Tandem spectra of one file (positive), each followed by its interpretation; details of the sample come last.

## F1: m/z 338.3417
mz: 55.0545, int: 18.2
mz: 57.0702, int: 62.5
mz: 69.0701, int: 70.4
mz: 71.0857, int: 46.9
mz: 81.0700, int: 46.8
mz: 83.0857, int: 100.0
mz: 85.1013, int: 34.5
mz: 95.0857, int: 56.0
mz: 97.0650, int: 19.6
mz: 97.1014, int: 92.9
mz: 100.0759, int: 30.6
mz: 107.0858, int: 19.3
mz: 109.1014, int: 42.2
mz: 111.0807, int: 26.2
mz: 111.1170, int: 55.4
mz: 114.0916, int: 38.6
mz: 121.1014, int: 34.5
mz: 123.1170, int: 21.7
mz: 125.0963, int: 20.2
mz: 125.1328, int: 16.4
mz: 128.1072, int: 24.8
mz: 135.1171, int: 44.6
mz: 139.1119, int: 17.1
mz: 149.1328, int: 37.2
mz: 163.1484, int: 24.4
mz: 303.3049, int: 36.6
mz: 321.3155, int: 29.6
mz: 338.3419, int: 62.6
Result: Likely formula C22H43NO ([M+H]+, ion C22H44NO+). Class: Fatty Acyls. It comes off at 24.2 min.
Peak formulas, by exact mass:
m/z 55.0545 C4H7+
m/z 57.0702 C4H9+
m/z 69.0701 C5H9+
m/z 71.0857 C5H11+
m/z 81.0700 C6H9+
m/z 83.0857 C6H11+
m/z 85.1013 C6H13+
m/z 95.0857 C7H11+
m/z 97.0650 C6H9O+
m/z 97.1014 C7H13+
m/z 100.0759 C5H10NO+
m/z 107.0858 C8H11+
m/z 109.1014 C8H13+
m/z 111.0807 C7H11O+
m/z 111.1170 C8H15+
m/z 114.0916 C6H12NO+
m/z 121.1014 C9H13+
m/z 123.1170 C9H15+
m/z 125.0963 C8H13O+
m/z 125.1328 C9H17+
m/z 128.1072 C7H14NO+
m/z 135.1171 C10H15+
m/z 139.1119 C9H15O+ (C13H29N lost)
m/z 149.1328 C11H17+ (C11H27NO lost)
m/z 163.1484 C12H19+ (C10H25NO lost)
m/z 303.3049 C22H39+ (H2O + NH3 lost)
m/z 321.3155 C22H41O+ (NH3 lost)
m/z 338.3419 precursor

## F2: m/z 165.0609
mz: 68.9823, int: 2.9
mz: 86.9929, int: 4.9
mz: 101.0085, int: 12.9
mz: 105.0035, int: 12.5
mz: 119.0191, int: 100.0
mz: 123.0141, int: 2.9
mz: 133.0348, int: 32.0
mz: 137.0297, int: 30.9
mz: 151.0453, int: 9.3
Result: Likely magnesium adduct ion: MgC4H13O5+. It comes off at 24.2 min.

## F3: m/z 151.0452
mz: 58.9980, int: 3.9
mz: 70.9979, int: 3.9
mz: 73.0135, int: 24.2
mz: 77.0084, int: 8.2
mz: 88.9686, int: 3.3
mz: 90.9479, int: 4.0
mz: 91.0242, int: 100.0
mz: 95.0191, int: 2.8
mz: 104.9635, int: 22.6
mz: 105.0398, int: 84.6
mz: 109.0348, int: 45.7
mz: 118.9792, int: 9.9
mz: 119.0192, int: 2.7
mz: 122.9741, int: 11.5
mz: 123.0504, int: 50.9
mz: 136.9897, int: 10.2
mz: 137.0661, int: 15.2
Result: Losses from the precursor: CO to 123.0504, C2H2O to 109.0348, CH2O2 to 105.0398, C2H4O2 to 91.0242. Formula: undetermined. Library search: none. It comes off at 24.2 min.

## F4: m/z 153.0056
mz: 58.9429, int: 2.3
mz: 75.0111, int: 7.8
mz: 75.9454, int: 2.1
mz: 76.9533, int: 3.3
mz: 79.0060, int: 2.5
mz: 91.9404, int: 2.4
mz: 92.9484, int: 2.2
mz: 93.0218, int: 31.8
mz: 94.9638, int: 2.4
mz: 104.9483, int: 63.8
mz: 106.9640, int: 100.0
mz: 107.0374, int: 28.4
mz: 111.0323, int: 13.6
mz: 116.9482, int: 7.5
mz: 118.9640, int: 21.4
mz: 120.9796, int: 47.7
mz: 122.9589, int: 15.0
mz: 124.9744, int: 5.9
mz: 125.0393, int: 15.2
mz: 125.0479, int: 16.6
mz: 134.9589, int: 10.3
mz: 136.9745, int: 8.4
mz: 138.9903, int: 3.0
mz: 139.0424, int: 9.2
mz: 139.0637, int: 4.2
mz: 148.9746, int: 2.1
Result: Reads as inorganic or metal-containing ion. It comes off at 24.2 min.

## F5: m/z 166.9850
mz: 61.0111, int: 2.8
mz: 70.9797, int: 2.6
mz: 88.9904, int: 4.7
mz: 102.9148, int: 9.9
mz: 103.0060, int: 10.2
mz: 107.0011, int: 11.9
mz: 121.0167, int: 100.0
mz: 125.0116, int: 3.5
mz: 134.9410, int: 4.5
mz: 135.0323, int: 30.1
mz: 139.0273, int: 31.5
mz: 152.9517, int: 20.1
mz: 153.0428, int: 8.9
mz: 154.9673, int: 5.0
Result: Reads as inorganic or metal-containing ion. This scan alone may not settle the call. It comes off at 24.2 min.

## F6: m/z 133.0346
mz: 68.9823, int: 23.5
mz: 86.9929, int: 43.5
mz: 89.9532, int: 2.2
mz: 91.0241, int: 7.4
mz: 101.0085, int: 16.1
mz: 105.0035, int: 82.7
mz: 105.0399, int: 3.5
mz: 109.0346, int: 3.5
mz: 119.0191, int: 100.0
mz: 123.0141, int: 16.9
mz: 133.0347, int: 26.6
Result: Likely magnesium adduct ion: MgC3H9O4+. It comes off at 24.3 min.

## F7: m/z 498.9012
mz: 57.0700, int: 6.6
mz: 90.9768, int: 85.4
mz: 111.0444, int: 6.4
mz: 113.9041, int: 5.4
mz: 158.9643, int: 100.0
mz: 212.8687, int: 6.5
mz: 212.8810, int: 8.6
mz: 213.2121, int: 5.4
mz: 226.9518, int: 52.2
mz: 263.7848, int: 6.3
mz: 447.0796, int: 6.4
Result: Likely salt cluster ion: C7H3O10F6Na6+. It comes off at 24.3 min.

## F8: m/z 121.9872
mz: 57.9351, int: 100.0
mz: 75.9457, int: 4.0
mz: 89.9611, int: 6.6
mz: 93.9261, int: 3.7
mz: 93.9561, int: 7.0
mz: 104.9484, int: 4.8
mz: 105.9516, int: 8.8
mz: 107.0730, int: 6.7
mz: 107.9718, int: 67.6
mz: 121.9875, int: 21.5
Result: Reads as inorganic or metal-containing ion. It comes off at 24.3 min.

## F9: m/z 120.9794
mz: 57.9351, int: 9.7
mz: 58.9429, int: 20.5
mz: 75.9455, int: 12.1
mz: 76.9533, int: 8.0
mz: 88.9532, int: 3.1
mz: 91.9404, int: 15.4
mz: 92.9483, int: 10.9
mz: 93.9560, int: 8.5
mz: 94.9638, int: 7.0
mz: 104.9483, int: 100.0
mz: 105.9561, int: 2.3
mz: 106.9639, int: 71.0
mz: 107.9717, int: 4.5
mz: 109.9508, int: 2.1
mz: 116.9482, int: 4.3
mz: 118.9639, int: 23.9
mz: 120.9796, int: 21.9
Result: Reads as inorganic or metal-containing ion. It comes off at 24.3 min.

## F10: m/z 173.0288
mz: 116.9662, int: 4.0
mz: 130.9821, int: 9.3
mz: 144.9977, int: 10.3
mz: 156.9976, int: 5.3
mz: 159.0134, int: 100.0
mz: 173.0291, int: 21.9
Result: Likely magnesium adduct ion: MgC4H6N4ONa+. This scan alone may not settle the call. It comes off at 24.3 min.

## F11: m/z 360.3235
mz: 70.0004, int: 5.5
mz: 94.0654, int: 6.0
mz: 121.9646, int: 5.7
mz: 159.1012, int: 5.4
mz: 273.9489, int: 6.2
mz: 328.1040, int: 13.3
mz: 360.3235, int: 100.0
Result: Composition C22H43NNaO+; not identified further. This ion alone may not settle the call. It comes off at 24.3 min.

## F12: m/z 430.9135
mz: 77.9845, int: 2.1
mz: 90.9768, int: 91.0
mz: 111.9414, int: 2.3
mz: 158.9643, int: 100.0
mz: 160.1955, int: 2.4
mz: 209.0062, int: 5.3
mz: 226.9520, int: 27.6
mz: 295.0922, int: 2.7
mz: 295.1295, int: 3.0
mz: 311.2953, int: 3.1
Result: Likely salt cluster ion: C6H6O12Na7+. It comes off at 24.4 min.

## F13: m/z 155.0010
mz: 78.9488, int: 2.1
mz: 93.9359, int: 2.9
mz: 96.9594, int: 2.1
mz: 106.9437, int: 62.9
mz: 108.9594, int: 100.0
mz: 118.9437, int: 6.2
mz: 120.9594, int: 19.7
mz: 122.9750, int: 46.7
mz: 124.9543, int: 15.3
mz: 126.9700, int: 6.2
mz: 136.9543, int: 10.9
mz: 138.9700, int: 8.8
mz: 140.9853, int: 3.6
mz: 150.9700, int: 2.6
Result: Losses from the precursor: CH4O to 122.9750, C2H6O to 108.9594. Formula: undetermined. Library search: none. It comes off at 24.4 min.

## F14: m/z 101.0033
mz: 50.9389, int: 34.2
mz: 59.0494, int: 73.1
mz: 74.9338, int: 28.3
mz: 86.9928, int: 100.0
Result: Ion formula probably C2H6NaOS+. This ion alone may not settle the call. It comes off at 24.4 min.

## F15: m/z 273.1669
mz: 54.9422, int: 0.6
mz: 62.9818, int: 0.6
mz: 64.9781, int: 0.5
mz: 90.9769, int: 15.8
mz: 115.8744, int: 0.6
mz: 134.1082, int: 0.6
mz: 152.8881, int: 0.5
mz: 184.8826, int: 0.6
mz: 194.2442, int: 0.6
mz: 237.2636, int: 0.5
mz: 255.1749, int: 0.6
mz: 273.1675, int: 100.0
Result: Reads as inorganic or metal-containing ion. This scan alone may not settle the call. It comes off at 24.4 min.

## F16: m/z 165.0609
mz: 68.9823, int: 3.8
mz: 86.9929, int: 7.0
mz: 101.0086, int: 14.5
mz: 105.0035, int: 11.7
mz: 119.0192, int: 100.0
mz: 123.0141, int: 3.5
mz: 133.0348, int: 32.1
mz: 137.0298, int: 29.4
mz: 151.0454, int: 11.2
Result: Likely magnesium adduct ion: MgC4H13O5+. It comes off at 24.4 min.

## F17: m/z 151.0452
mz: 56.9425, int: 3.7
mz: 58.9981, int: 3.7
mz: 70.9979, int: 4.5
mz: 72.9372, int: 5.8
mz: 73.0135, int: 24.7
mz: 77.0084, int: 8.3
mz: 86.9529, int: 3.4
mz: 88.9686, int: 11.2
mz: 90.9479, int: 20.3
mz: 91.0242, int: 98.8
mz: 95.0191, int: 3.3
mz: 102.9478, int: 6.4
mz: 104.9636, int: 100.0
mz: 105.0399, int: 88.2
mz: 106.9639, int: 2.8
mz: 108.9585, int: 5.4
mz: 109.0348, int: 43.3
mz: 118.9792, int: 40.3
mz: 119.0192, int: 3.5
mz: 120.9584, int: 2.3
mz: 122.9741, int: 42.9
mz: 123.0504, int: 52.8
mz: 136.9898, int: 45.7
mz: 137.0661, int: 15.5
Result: Losses from the precursor: CO to 123.0504, C2H2O to 109.0348, CH2O2 to 105.0399, C2H4O2 to 91.0242. Formula: undetermined. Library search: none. It comes off at 24.4 min.

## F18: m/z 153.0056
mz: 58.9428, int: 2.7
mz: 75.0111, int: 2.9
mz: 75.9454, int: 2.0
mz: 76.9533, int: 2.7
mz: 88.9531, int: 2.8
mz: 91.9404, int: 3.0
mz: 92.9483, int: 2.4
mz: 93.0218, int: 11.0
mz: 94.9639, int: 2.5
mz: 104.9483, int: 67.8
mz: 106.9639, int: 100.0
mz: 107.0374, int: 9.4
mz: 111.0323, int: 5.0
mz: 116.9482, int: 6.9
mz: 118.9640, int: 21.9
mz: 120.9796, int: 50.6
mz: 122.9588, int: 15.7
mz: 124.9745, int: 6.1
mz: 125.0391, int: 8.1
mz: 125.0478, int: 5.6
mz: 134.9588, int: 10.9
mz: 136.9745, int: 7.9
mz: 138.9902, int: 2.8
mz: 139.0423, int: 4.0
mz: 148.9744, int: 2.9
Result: Reads as inorganic or metal-containing ion. It comes off at 24.4 min.

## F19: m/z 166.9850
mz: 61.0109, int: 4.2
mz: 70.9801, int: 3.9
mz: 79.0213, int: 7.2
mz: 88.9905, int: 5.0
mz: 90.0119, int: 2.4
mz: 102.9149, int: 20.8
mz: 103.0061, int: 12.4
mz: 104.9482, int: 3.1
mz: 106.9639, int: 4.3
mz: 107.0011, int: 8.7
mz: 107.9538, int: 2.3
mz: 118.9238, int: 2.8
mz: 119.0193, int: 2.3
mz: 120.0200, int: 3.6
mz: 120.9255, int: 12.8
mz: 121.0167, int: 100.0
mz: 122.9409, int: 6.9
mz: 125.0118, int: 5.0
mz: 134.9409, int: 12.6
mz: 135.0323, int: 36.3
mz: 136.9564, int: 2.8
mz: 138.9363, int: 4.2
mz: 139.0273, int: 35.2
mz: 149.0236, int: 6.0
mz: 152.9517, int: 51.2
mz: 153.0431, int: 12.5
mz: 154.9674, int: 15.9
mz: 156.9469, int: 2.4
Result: Reads as inorganic or metal-containing ion. This scan alone may not settle the call. It comes off at 24.4 min.

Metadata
Mass spectrometer: Q Exactive HF
Preparation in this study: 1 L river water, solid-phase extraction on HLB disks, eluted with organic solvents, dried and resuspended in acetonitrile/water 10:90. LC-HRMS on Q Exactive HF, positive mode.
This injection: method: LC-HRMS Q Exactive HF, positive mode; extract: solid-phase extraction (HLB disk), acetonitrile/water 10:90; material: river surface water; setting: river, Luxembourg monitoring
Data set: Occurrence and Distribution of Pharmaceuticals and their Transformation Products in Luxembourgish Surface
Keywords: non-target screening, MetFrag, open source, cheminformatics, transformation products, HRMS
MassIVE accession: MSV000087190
